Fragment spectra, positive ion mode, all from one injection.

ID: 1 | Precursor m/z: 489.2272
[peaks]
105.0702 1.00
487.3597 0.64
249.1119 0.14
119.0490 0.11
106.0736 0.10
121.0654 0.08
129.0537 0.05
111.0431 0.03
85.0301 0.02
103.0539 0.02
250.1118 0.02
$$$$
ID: Best ion formula, uncertain: C30H33O6+. Another ion of the same compound would help confirm this. RT 460 s.
Assigned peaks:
m/z 105.0702 C8H9+
m/z 119.0490 C8H7O+
m/z 121.0654 C8H9O+
m/z 129.0537 C6H9O3+
m/z 249.1119 C14H17O4+

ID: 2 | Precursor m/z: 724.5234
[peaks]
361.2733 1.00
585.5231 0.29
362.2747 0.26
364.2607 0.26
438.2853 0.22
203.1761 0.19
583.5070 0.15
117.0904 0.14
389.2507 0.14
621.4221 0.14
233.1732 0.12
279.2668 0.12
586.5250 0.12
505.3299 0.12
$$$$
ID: Best ion formula, uncertain: C41H75NO7P+. A better scan would help confirm this. RT 576 s.
Assigned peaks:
m/z 117.0904 C6H13O2+
m/z 233.1732 C12H25O4+
m/z 279.2668 C19H35O+
m/z 361.2733 C23H37O3+
m/z 505.3299 C26H50O7P+
m/z 583.5070 C39H67O3+ loss of C2H8NO4P
m/z 621.4221 C36H62O6P+ loss of C5H13NO

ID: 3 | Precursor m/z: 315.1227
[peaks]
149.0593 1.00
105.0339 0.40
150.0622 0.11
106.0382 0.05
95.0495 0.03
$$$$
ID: [M+H]+ of C18H18O5; probably Diethylene glycol dibenzoate, O=C(OCCOCCOC(=O)c1ccccc1)c1ccccc1 or a near isomer. RT 594 s.
Possible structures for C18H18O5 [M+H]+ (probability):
0.42 Diethylene glycol dibenzoate, O=C(OCCOCCOC(=O)c1ccccc1)c1ccccc1
0.58 none of these
Assigned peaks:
m/z 105.0339 C7H5O+
m/z 149.0593 C9H9O2+ loss of C9H10O3

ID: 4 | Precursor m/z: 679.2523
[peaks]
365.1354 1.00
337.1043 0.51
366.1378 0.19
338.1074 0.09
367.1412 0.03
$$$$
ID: C38H40NaO10+; most likely C19H20O5 as [2M+Na]+. No structure assigned. Another ion of the same compound would help confirm this. RT 391 s.

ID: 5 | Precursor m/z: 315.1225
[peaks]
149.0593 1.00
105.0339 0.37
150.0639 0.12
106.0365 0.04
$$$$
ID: [M+H]+ of C18H18O5; probably Diethylene glycol dibenzoate, O=C(OCCOCCOC(=O)c1ccccc1)c1ccccc1 or a near isomer. RT 561 s.
Possible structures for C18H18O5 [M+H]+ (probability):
0.42 Diethylene glycol dibenzoate, O=C(OCCOCCOC(=O)c1ccccc1)c1ccccc1
0.58 none of these
Assigned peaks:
m/z 105.0339 C7H5O+
m/z 149.0593 C9H9O2+ loss of C9H10O3

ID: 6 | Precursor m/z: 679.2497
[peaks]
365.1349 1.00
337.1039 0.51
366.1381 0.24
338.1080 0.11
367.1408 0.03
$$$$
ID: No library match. Candidate ion formulas, none certain: C29H43O18+, score 0.12. RT 553 s.

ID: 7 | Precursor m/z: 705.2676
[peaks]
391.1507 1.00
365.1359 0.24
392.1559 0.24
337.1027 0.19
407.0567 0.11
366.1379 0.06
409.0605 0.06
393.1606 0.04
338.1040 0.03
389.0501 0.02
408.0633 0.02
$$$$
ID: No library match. Candidate ion formulas, none certain: C42H41O10+, score 0.14. RT 382 s.

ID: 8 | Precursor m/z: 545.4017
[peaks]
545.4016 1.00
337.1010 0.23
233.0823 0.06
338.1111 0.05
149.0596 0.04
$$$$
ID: Best ion formula, uncertain: C28H58NaO8+. Another ion of the same compound would help confirm this. RT 480 s.

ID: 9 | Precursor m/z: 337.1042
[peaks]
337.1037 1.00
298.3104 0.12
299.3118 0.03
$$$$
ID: Best ion formula, uncertain: C18H18NaO5+. A better scan would help confirm this. RT 545 s.

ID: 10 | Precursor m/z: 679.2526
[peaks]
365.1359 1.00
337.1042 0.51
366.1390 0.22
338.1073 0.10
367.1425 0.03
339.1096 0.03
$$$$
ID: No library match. Candidate ion formulas, none certain: C40H39O10+, score 0.16. RT 420 s.

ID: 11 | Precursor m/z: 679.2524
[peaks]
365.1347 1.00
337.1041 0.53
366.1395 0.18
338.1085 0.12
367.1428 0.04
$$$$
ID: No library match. Candidate ion formulas, none certain: C40H39O10+, score 0.17. RT 356 s.

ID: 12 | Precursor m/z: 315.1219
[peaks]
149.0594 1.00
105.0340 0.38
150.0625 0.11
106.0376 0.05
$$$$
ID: Likely Diethylene glycol dibenzoate, O=C(OCCOCCOC(=O)c1ccccc1)c1ccccc1 (C18H18O5, [M+H]+). A better scan would help confirm this. RT 425 s.
Possible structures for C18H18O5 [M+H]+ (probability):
0.82 Diethylene glycol dibenzoate, O=C(OCCOCCOC(=O)c1ccccc1)c1ccccc1
0.18 none of these
Assigned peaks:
m/z 105.0340 C7H5O+ benzoyl
m/z 149.0594 C9H9O2+ (*CCOC(=O)c1ccccc1)

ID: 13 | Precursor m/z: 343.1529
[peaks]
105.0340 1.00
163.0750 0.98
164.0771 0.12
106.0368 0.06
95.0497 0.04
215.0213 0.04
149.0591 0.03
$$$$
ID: [M+H]+ of C20H22O5; best candidate, uncertain: Di(propylene glycol) dibenzoate, CC(COCC(C)OC(=O)c1ccccc1)OC(=O)c1ccccc1. RT 429 s.
Possible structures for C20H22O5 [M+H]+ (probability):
0.61 Di(propylene glycol) dibenzoate, CC(COCC(C)OC(=O)c1ccccc1)OC(=O)c1ccccc1
0.11 2-(2-benzoyloxypropoxy)propyl benzoate, CC(COC(=O)c1ccccc1)OCC(C)OC(=O)c1ccccc1
0.10 3-(3-benzoyloxypropoxy)propyl benzoate, O=C(OCCCOCCCOC(=O)c1ccccc1)c1ccccc1
0.09 2-(1-benzoyloxypropan-2-yloxy)propyl benzoate, CC(COC(=O)c1ccccc1)OC(C)COC(=O)c1ccccc1
0.09 none of these
Assigned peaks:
m/z 105.0340 C7H5O+
m/z 163.0750 C10H11O2+ loss of C10H12O3

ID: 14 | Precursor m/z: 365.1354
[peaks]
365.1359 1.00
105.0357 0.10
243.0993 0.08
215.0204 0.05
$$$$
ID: Best ion formula, uncertain: C20H22NaO5+. A better scan would help confirm this. RT 454 s.

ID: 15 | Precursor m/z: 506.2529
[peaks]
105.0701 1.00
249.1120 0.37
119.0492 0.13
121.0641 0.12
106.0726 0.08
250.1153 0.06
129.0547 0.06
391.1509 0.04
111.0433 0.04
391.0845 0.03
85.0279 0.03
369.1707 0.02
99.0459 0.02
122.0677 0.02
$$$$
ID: Tentatively Cc1ccc(C2OCC(C3OC(c4ccc(C)cc4)OC4COC(c5ccc(C)cc5)OC43)O2)cc1 or a related isomer (C30H32O6, [M+NH4]+). RT 461 s.
Possible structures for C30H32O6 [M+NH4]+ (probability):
0.19 Cc1ccc(C2OCC(C3OC(c4ccc(C)cc4)OC4COC(c5ccc(C)cc5)OC43)O2)cc1
0.81 none of these
Assigned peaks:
m/z 105.0701 C8H9+
m/z 111.0433 C6H7O2+
m/z 119.0492 C8H7O+
m/z 121.0641 C8H9O+
m/z 129.0547 C6H9O3+
m/z 249.1120 C14H17O4+
m/z 391.1509 C24H23O5+ loss of C6H13NO

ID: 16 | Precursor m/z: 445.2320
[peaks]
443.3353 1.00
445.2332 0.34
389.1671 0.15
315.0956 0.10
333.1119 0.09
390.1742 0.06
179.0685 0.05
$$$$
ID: Best ion formula, uncertain: C20H39NaO7P+. Much of the strong signal is not assigned to this ion. RT 593 s.

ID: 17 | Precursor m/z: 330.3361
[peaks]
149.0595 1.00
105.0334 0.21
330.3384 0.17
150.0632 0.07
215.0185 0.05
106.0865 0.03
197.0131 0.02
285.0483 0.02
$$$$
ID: The ion is C20H44NO2+. RT 409 s.

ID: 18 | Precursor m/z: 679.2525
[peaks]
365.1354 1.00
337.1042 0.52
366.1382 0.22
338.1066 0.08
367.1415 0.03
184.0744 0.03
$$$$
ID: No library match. Candidate ion formulas, none certain: C40H39O10+, score 0.16. RT 459 s.

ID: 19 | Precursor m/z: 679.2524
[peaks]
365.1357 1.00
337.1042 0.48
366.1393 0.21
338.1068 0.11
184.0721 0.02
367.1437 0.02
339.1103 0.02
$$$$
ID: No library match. Candidate ion formulas, none certain: C40H39O10+, score 0.19. RT 490 s.

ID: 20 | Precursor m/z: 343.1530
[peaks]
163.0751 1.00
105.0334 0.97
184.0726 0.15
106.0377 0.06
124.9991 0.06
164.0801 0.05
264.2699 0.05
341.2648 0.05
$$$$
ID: [M+H]+ of C20H22O5; best candidate, uncertain: Di(propylene glycol) dibenzoate, CC(COCC(C)OC(=O)c1ccccc1)OC(=O)c1ccccc1. Likely class: Benzene and substituted derivatives. RT 536 s.
Possible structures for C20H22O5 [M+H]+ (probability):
0.60 Di(propylene glycol) dibenzoate, CC(COCC(C)OC(=O)c1ccccc1)OC(=O)c1ccccc1
0.11 2-(2-benzoyloxypropoxy)propyl benzoate, CC(COC(=O)c1ccccc1)OCC(C)OC(=O)c1ccccc1
0.10 3-(3-benzoyloxypropoxy)propyl benzoate, O=C(OCCCOCCCOC(=O)c1ccccc1)c1ccccc1
0.09 2-(1-benzoyloxypropan-2-yloxy)propyl benzoate, CC(COC(=O)c1ccccc1)OC(C)COC(=O)c1ccccc1
0.10 none of these
Assigned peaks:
m/z 105.0334 C7H5O+
m/z 163.0751 C10H11O2+ loss of C10H12O3

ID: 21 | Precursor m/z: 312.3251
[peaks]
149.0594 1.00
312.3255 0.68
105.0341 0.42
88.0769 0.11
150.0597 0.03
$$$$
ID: The ion is C20H42NO+. A better scan would help confirm this. RT 535 s.

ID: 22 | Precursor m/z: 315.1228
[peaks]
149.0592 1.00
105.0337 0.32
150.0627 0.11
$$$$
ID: [M+H]+ of C18H18O5; probably Diethylene glycol dibenzoate, O=C(OCCOCCOC(=O)c1ccccc1)c1ccccc1 or a near isomer. RT 458 s.
Possible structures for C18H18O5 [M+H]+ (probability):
0.42 Diethylene glycol dibenzoate, O=C(OCCOCCOC(=O)c1ccccc1)c1ccccc1
0.58 none of these
Assigned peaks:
m/z 105.0337 C7H5O+
m/z 149.0592 C9H9O2+ loss of C9H10O3

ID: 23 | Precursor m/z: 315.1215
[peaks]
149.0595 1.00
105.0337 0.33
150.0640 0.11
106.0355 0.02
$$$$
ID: Likely Diethylene glycol dibenzoate, O=C(OCCOCCOC(=O)c1ccccc1)c1ccccc1 (C18H18O5, [M+H]+). A better scan would help confirm this. RT 490 s.
Possible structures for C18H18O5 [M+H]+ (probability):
0.78 Diethylene glycol dibenzoate, O=C(OCCOCCOC(=O)c1ccccc1)c1ccccc1
0.22 none of these
Assigned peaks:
m/z 105.0337 C7H5O+ benzoyl
m/z 149.0595 C9H9O2+ (*CCOC(=O)c1ccccc1)

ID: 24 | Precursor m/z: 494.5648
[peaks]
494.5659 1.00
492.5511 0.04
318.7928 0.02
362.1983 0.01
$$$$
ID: Best ion formula, uncertain: C34H72N+. RT 558 s.

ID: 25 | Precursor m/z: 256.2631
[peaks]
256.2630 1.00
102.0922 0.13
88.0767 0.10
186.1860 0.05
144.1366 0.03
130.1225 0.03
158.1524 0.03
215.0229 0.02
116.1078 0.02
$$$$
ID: [M+H]+ of C16H33NO; probably amylamine-C11:0, CCCCCCCCCCC(=O)NCCCCC or a near isomer. RT 467 s.
Assigned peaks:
m/z 88.0767 C4H10NO+ loss of C12H24
m/z 102.0922 C5H12NO+ loss of C11H22
m/z 116.1078 C6H14NO+ loss of C10H20
m/z 130.1225 C7H16NO+ loss of C9H18
m/z 158.1524 C9H20NO+ loss of C7H14
m/z 186.1860 C11H24NO+ loss of C5H10
m/z 256.2630 precursor

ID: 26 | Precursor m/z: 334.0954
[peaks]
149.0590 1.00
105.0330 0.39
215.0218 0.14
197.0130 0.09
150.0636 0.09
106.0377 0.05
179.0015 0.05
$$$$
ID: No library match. Candidate ion formulas, none certain: C15H17N3O4P+, score 0.10. RT 472 s.

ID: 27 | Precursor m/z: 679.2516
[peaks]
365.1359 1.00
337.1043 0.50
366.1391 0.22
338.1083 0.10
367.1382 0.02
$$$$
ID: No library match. Candidate ion formulas, none certain: C40H39O10+, score 0.14. RT 523 s.

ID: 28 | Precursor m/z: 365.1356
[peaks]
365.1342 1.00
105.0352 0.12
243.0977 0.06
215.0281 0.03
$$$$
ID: C20H22NaO5+; most likely C20H22O5 as [M+Na]+. No structure assigned. Likely class: Benzene and substituted derivatives. A better scan would help confirm this. RT 486 s.
Possible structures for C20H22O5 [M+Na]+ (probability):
0.18 Di(propylene glycol) dibenzoate, CC(COCC(C)OC(=O)c1ccccc1)OC(=O)c1ccccc1
0.14 2-(2-benzoyloxypropoxy)propyl benzoate, CC(COC(=O)c1ccccc1)OCC(C)OC(=O)c1ccccc1
0.06 1-(1-benzoyloxypropoxy)propyl benzoate, CCC(OC(=O)c1ccccc1)OC(CC)OC(=O)c1ccccc1
0.03 3-(3-benzoyloxypropoxy)propyl benzoate, O=C(OCCCOCCCOC(=O)c1ccccc1)c1ccccc1
0.59 none of these
Assigned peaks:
m/z 105.0352 C7H5O+
m/z 243.0977 C13H16NaO3+ loss of C7H6O2
m/z 365.1342 precursor

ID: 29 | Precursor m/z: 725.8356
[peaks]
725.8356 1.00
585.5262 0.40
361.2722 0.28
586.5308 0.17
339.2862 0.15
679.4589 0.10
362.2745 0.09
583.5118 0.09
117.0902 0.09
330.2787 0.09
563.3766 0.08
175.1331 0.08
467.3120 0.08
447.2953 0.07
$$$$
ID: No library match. No formula scored well. RT 588 s.

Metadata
MS platform: maXis
Method: C18 RP-UPLC maXis Impact positive mode
Run type: blank
MassIVE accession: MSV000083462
